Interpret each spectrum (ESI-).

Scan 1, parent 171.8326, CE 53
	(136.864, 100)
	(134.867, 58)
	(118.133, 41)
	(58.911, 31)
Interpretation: Reads as inorganic or metal-containing ion. Retention time: 32.6 min.

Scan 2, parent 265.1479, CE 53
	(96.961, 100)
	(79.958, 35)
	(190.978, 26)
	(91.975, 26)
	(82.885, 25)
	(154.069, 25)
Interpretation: Ion C12H25O4S-, likely [M-H]- of C12H26O4S; structure open. A better scan would help confirm this. Retention time: 32.9 min.
Assigned peaks: 96.961 = HO4S- loss of C12H24
Possible structures for C12H26O4S [M-H]- (probability): 0.28 Dodecyl sulfate, CCCCCCCCCCCCOS(=O)(=O)O; 0.72 not listed

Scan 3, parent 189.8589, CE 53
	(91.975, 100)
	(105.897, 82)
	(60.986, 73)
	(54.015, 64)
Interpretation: Reads as inorganic or metal-containing ion. Retention time: 32.8 min.

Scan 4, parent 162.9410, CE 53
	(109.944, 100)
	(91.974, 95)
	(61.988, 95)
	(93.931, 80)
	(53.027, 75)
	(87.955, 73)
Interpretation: Reads as inorganic or metal-containing ion. The spectrum may be mixed. Retention time: 32.7 min.

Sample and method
Source: Rattus norvegicus
Instrument: Thermo Q Exactive Orbitrap
Dose: 15 mg/kg/day
Health: control (group housed)
Treatment: fluoxetine
Time: 3 weeks treatment
Material: serum
Sample metadata: group: Control
Project: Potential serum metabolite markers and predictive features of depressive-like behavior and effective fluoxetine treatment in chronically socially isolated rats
